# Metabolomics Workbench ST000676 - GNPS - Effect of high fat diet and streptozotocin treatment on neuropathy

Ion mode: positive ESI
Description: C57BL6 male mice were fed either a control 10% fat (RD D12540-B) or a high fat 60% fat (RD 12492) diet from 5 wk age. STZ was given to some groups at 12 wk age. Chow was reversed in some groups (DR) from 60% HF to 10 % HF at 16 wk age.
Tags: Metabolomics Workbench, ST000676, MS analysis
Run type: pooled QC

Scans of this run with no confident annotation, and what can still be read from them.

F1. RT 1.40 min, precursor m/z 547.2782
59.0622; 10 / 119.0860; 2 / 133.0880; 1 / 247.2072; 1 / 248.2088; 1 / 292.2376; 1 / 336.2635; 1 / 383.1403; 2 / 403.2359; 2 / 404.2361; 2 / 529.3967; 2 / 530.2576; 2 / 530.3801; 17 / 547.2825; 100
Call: Small ions: 119.0860 C9H11+.

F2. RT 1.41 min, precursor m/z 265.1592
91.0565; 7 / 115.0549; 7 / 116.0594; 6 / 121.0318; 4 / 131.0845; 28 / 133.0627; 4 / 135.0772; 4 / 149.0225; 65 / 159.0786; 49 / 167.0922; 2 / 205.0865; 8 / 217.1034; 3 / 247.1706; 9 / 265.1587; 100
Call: Small ions: 131.0845 C10H11+, 115.0549 C9H7+.

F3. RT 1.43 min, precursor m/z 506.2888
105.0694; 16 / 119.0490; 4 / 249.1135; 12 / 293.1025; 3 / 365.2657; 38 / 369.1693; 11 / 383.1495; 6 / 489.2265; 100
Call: Tentative composition C24H45NO8P+. This ion alone may not settle the call.

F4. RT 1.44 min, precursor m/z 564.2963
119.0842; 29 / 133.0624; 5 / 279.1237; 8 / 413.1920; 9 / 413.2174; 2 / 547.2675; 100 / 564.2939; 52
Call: Tentative composition C33H42NO7+.
Annotated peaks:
- 279.1237 C15H19O5+
- 547.2675 C33H39O7+ (NH3 lost)
- 564.2939 precursor

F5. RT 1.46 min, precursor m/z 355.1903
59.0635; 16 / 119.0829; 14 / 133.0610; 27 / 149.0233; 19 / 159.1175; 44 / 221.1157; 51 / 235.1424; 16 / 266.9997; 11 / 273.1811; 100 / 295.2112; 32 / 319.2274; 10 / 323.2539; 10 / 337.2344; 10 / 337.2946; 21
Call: Small ions: 159.1175 C12H15+.

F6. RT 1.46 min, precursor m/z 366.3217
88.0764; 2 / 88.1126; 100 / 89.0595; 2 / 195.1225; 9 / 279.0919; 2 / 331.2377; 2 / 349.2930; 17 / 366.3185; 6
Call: Tentative composition C19H44NO5+.
Annotated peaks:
- 195.1225 C8H19O5+
- 349.2930 C19H41O5+ (NH3 lost)
- 366.3185 precursor

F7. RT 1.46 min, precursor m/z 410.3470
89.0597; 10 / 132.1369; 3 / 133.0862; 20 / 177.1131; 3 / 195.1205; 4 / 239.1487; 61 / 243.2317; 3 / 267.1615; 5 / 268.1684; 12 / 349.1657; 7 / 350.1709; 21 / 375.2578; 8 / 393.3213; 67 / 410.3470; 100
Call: Ion C21H48NO6+, likely [M+NH4]+ of C21H44O6; structure open. This scan alone may not settle the call.
Candidates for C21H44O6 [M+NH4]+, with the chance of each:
- 2-[2-[2-[2-(2-undecoxyethoxy)ethoxy]ethoxy]ethoxy]ethanol, CCCCCCCCCCCOCCOCCOCCOCCOCCO: 0.42
- CCCCCCCC(C)CCOCCOCCOCCOCCOCCO: 0.03
- CC(C)CCCCCCCCOCCOCCOCCOCCOCCO: 0.03
- not listed: 0.52
Annotated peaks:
- 239.1487 C10H23O6+
- 393.3213 C21H45O6+ (NH3 lost)
- 410.3470 precursor

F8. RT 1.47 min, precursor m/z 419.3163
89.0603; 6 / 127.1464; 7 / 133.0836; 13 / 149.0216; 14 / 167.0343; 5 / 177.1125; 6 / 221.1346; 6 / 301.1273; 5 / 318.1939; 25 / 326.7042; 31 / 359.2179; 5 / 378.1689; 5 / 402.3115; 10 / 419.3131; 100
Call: Tentative composition C26H43O4+. This scan alone may not settle the call.

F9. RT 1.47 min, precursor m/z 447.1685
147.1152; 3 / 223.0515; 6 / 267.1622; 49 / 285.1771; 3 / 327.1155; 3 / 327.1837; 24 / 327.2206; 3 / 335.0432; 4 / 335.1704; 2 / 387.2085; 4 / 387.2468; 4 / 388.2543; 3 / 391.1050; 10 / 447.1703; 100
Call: Neutral losses: C4H8 to 391.1050. Ranked ion formulas (unconfirmed): C22H28N2O6P+ (66% of fragment height).

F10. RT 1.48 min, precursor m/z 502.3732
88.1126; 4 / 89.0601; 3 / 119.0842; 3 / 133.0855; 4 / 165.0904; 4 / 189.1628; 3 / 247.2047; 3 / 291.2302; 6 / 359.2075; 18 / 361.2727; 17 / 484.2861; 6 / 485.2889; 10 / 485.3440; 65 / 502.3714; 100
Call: Tentatively CCCCCCCCCc1ccc(OCCOCCOCCOCCOCCOCCO)cc1 or a related isomer (C27H48O7, [M+NH4]+).
Candidates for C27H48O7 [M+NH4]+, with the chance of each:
- CCCCCCCCCc1ccc(OCCOCCOCCOCCOCCOCCO)cc1: 0.37
- CCCCCCC(C)(C)c1ccc(OCCOCCOCCOCCOCCOCCO)cc1: 0.05
- CCC(C)CCC(CC)c1ccc(OCCOCCOCCOCCOCCOCCO)cc1: 0.04
- CCCCCC(C)(CC)c1ccc(OCCOCCOCCOCCOCCOCCO)cc1: 0.03
- not listed: 0.51
Annotated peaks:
- 165.0904 C10H13O2+
- 189.1628 C14H21+
- 247.2047 C17H27O+
- 359.2075 C18H31O7+
- 485.3440 C27H49O7+ (NH3 lost)
- 502.3714 precursor

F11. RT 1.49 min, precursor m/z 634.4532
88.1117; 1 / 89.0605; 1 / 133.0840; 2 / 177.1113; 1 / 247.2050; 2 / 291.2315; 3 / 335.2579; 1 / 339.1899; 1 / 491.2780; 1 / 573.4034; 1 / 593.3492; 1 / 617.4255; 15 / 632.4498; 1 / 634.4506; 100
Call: [M+NH4]+ of C33H60O10; best candidate, uncertain: Nonoxynol-9, CCCCCCCCCc1ccc(OCCOCCOCCOCCOCCOCCOCCOCCOCCO)cc1.
Candidates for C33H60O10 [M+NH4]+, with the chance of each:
- Nonoxynol-9, CCCCCCCCCc1ccc(OCCOCCOCCOCCOCCOCCOCCOCCOCCO)cc1: 0.54
- CCC(C)CCC(CC)c1ccc(OCCOCCOCCOCCOCCOCCOCCOCCOCCO)cc1: 0.07
- CCC(C)CC(C)(CC)c1ccc(OCCOCCOCCOCCOCCOCCOCCOCCOCCO)cc1: 0.06
- CCCCCCC(C)(C)c1ccc(OCCOCCOCCOCCOCCOCCOCCOCCOCCO)cc1: 0.04
- not listed: 0.29
Annotated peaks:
- 89.0605 C4H9O2+
- 177.1113 C8H17O4+
- 247.2050 C17H27O+
- 291.2315 C19H31O2+
- 335.2579 C21H35O3+
- 617.4255 C33H61O10+ (NH3 lost)
- 634.4506 precursor

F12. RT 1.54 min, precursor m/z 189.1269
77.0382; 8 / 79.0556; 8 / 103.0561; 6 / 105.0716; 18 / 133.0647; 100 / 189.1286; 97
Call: Tentative composition C13H17O+. This ion alone may not settle the call.
Annotated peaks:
- 77.0382 C6H5+
- 133.0647 C9H9O+ (C4H8 lost)
- 189.1286 precursor

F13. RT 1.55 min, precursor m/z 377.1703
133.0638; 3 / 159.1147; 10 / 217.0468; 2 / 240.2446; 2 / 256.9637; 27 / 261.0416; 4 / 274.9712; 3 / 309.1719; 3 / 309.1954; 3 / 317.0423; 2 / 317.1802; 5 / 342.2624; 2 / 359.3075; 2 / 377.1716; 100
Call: Tentative composition C22H26NaO4+. This ion alone may not settle the call.

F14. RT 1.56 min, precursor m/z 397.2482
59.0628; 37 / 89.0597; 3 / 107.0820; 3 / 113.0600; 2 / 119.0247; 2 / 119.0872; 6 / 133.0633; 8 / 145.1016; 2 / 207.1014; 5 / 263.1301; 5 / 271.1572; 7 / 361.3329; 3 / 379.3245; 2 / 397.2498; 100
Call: Small ions: 145.1016 C11H13+, 89.0597 C4H9O2+.

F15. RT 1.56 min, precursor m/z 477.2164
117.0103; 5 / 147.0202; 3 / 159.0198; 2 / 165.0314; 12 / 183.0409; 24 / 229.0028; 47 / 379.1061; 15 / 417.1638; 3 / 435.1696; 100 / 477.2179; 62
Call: Tentative composition C22H39O7P2+. Class: Benzene and substituted derivatives.
Annotated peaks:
- 165.0314 C5H10O4P+
- 229.0028 C5H11O6P2+
- 379.1061 C15H25O7P2+ (C7H14 lost)
- 435.1696 C19H33O7P2+ (C3H6 lost)
- 477.2179 precursor

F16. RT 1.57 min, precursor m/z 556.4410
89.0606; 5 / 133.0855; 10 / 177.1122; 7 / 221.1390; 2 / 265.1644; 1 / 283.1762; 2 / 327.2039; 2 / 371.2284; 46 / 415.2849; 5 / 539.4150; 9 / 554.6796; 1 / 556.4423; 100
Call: Likely Octaethylene glycol monododecyl ether, CCCCCCCCCCCCOCCOCCOCCOCCOCCOCCOCCOCCO or a close isomer (C28H58O9, [M+NH4]+).
Candidates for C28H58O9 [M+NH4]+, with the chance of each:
- Octaethylene glycol monododecyl ether, CCCCCCCCCCCCOCCOCCOCCOCCOCCOCCOCCOCCO: 0.71
- not listed: 0.29
Annotated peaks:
- 133.0855 C6H13O3+
- 177.1122 C8H17O4+
- 283.1762 C12H27O7+
- 371.2284 C16H35O9+
- 539.4150 C28H59O9+ (NH3 lost)
- 556.4423 precursor

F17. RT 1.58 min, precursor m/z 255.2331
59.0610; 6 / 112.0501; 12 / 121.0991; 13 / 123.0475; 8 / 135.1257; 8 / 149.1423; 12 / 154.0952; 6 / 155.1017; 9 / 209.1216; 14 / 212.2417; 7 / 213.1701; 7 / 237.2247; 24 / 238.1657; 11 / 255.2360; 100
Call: No confident match or formula.

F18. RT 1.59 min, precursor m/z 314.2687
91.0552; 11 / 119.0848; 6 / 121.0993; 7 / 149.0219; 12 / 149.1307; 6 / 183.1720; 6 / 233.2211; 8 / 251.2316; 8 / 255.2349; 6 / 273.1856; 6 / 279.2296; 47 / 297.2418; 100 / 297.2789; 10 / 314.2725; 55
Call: Neutral losses: NH3 to 297.2418.

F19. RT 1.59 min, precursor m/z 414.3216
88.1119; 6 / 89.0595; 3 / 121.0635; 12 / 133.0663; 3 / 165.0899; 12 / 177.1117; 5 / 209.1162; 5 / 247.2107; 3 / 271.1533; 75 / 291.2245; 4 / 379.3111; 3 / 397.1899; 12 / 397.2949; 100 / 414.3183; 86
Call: Ion C23H44NO5+, likely [M+NH4]+ of C23H40O5; structure open. This scan alone may not settle the call.
Candidates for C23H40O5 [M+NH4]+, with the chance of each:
- CCCCCCC(C)(C)c1ccc(OCCOCCOCCOCCO)cc1: 0.37
- nonoxynol 4, CCCCCCCCCc1ccc(OCCOCCOCCOCCO)cc1: 0.09
- not listed: 0.54
Annotated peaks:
- 165.0899 C10H13O2+
- 209.1162 C12H17O3+
- 271.1533 C14H23O5+
- 397.2949 C23H41O5+ (NH3 lost)
- 414.3183 precursor

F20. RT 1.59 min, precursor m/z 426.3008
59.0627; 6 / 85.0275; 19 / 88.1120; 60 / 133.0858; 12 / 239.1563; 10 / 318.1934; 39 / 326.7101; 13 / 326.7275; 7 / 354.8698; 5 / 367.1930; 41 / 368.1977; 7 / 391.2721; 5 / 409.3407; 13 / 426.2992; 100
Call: Composition C27H40NO3+; not identified further. This scan alone may not settle the call.

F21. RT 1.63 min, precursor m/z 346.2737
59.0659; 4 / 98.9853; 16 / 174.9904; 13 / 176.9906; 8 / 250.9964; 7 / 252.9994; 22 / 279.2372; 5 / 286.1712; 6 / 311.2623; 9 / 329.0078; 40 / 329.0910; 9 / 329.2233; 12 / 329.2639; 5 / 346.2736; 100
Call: Tentative composition C22H36NO2+. This scan alone may not settle the call.

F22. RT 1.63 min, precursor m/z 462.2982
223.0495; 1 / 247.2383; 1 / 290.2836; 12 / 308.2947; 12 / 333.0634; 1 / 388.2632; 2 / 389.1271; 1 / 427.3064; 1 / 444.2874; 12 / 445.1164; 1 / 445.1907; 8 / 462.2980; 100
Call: Neutral losses: H2O to 444.2874. Ranked ion formulas (unconfirmed): C28H41NNaO3+ (69% of fragment height).

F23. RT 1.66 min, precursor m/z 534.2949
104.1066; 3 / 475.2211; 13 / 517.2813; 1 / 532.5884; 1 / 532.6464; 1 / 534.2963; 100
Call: Ion C24H50KNO7P+, likely [M+K]+ of C24H50NO7P; structure open. This scan alone may not settle the call.
Annotated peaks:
- 104.1066 C5H14NO+
- 475.2211 C21H41KO7P+ (C3H9N lost)
- 534.2963 precursor

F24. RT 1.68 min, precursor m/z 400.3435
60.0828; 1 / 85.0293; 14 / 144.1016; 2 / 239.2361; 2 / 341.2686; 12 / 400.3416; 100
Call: Composition C23H46NO4+; not identified further.
Annotated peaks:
- 144.1016 C7H14NO2+
- 239.2361 C16H31O+
- 341.2686 C20H37O4+ (C3H9N lost)
- 400.3416 precursor

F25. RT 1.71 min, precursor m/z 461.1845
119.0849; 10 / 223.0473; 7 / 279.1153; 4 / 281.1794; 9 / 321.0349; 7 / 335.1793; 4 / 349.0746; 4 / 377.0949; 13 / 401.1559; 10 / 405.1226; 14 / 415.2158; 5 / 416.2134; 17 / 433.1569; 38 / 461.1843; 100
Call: Neutral losses: C4H8 to 405.1226. Small ions: 119.0849 C9H11+.

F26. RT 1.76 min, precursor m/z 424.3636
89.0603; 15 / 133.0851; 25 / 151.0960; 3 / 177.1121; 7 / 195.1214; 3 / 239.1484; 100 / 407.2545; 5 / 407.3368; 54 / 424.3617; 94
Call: Likely Laureth-5, CCCCCCCCCCCCOCCOCCOCCOCCOCCO or a close isomer (C22H46O6, [M+NH4]+). Class: Organooxygen compounds.
Candidates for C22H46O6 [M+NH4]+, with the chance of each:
- Laureth-5, CCCCCCCCCCCCOCCOCCOCCOCCOCCO: 0.78
- CCCCCCCCCCC(C)OCCOCCOCCOCCOCCO: 0.04
- not listed: 0.18
Annotated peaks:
- 239.1484 C10H23O6+
- 407.3368 C22H47O6+ (NH3 lost)
- 424.3617 precursor

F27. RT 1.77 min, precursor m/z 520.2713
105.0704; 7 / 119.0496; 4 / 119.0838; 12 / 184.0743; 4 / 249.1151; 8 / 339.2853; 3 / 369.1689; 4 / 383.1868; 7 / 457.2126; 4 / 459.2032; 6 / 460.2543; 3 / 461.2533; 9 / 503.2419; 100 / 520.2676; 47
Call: Tentative composition C31H38NO6+.
Annotated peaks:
- 105.0704 C8H9+
- 184.0743 C12H10NO+
- 369.1689 C22H25O5+
- 503.2419 C31H35O6+ (NH3 lost)
- 520.2676 precursor

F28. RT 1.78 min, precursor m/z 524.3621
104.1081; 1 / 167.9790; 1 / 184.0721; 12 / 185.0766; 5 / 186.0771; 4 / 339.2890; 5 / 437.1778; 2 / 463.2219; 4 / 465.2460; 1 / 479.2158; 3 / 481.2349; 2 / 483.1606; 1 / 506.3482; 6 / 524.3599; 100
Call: Composition C26H53NO7P+; not identified further. What was isolated is the M+2 isotope of that ion.

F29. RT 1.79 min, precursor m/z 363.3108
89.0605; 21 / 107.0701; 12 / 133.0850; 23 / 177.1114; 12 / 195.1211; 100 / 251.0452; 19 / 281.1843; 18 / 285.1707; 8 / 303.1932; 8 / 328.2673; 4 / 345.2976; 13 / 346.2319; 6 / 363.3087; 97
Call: Composition C20H43O5+; not identified further. This scan alone may not settle the call.
